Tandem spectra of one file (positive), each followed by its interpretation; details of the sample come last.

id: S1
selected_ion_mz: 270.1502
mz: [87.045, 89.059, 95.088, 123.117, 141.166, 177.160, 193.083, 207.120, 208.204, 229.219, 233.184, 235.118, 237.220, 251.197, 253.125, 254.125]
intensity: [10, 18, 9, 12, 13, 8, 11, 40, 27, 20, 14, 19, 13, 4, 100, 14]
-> Formula candidates: C14H24NO2S+, score 0.51. The first would be C14H23NO2S as [M+H]+. If C14H24NO2S+: main product ions: 253.125 C14H21O2S+, 207.120 C13H19S+, 123.117 C9H15+, 87.045 C4H7O2+. Elutes at 1.7 min.

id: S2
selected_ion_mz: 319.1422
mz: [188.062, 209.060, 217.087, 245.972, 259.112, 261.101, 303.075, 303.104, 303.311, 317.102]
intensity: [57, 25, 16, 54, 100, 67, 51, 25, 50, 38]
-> Formula candidates: C20H19N2O2+, score 0.11. Elutes at 1.7 min.

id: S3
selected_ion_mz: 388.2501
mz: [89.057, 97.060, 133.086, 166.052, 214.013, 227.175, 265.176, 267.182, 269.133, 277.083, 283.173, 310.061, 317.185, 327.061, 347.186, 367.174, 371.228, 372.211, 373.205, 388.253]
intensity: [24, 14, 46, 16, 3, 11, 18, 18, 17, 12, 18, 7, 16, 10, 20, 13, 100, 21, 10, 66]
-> Ion formula probably C16H38NO9+. A better scan would help confirm this. Elutes at 1.8 min.

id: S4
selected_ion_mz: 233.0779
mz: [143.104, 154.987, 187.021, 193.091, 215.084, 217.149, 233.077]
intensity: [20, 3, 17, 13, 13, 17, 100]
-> Ion formula probably C11H14NaO4+. A better scan would help confirm this. Elutes at 1.8 min.

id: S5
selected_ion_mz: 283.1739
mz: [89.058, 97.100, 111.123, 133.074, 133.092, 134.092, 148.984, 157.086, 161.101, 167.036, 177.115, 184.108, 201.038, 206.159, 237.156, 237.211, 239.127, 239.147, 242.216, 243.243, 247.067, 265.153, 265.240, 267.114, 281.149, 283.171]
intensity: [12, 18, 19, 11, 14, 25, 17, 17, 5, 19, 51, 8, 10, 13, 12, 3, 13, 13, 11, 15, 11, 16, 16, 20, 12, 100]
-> By mass alone: 97.100 C7H13+, 89.058 C4H9O2+. Elutes at 1.9 min.

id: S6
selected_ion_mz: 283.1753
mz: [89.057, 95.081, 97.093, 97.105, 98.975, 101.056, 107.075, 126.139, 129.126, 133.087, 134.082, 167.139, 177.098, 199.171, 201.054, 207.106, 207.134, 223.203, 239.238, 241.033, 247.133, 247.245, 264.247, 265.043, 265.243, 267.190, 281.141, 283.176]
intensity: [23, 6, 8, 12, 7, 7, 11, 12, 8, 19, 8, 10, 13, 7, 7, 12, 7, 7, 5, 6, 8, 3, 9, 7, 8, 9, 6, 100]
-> Ion formula C12H27O7+; adduct and structure open. A better scan would help confirm this. Elutes at 1.9 min.

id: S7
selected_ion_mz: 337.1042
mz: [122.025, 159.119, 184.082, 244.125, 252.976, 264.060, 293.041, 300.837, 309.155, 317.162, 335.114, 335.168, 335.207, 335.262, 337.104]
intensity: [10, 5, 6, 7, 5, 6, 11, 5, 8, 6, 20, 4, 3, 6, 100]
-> Ion formula C18H18NaO5+; adduct and structure open. Another ion of the same compound would help confirm this. Elutes at 1.9 min.

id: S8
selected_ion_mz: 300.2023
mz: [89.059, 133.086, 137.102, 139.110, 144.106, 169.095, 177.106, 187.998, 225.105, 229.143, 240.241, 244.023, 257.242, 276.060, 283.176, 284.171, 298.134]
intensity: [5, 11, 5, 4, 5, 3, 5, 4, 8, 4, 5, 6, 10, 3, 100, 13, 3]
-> Precursor loses NH3 to 283.176. By mass alone: 89.059 C4H9O2+. Elutes at 1.9 min.

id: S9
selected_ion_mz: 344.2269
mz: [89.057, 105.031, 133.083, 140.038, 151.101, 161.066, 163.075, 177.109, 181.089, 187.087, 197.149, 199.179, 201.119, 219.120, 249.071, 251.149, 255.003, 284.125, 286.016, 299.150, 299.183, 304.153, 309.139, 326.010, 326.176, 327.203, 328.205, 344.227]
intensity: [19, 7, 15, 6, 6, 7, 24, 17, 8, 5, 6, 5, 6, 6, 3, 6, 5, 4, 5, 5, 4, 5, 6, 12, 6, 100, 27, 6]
ion: [null, null, null, null, null, null, "C10H11O2+ (C4H23NO6 lost)", null, null, null, null, null, null, null, null, "C11H23O6+ (C3H11NO2 lost)", null, null, null, null, null, null, null, null, null, "C14H31O8+ (NH3 lost)", null, "C14H34NO8+ precursor"]
-> [M+NH4]+ of C14H30O8, probably heptaethylene glycol, OCCOCCOCCOCCOCCOCCOCCO. A better scan would help confirm this. Elutes at 1.9 min.
Candidates for C14H30O8 [M+NH4]+, with the chance of each: heptaethylene glycol, OCCOCCOCCOCCOCCOCCOCCO 90%; none of these 10%

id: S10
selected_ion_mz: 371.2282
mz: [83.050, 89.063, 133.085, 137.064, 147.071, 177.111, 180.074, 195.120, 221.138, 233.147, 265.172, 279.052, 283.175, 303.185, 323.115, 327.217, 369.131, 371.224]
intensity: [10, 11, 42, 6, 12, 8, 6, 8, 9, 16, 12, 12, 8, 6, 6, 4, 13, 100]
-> Ion formula probably C16H35O9+. Elutes at 1.9 min.

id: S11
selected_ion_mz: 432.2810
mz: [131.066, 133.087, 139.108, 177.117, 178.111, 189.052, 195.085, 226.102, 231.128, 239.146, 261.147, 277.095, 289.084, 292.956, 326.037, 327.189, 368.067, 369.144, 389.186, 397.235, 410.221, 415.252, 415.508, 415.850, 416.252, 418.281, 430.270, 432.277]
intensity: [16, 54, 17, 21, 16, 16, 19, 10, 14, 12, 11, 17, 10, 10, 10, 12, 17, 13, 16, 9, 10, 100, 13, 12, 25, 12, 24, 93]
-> Unassigned. Elutes at 2.0 min.

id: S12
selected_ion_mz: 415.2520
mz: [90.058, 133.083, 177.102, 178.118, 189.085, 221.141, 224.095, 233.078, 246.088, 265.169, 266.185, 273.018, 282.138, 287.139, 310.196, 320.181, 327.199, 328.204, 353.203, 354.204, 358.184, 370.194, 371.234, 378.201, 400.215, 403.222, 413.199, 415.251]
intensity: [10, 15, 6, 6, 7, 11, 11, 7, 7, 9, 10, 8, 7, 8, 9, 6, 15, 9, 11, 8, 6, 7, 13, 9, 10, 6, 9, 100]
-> Ion formula probably C18H39O10+. A better scan would help confirm this. Elutes at 2.0 min.

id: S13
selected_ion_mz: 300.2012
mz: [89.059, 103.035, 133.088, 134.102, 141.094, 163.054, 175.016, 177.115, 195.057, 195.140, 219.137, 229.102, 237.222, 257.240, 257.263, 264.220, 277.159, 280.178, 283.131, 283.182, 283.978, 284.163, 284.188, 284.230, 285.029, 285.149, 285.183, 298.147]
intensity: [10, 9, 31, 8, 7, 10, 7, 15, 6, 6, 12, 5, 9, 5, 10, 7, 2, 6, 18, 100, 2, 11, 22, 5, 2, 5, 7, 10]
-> Ion formula C12H30NO7+; adduct and structure open. A better scan would help confirm this. Much of the strong signal is not assigned to this ion. Elutes at 2.0 min.

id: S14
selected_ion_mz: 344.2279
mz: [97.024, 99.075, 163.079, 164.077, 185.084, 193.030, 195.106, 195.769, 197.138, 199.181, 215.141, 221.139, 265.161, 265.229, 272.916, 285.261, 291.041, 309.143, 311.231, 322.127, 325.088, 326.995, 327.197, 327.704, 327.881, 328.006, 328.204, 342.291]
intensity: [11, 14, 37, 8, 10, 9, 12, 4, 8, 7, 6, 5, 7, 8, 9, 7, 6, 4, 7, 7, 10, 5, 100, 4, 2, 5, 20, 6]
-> Ion formula C14H34NO8+; adduct and structure open. A better scan would help confirm this. Elutes at 2.0 min.

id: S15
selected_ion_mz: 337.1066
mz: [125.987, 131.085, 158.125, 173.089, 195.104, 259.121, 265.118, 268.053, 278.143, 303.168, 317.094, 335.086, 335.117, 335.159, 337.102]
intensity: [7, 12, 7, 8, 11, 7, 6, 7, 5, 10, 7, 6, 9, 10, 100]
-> Ion formula probably C18H18NaO5+. Another ion of the same compound would help confirm this. Elutes at 2.0 min.

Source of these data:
Organism or sample type: Homo sapiens
Mass spectrometer: maXis
Preparation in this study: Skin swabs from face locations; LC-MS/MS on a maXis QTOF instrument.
Run details: material: facial skin swab; time: day 1, 8 hours after first use; treatment: Colgate facial cleanser
Title: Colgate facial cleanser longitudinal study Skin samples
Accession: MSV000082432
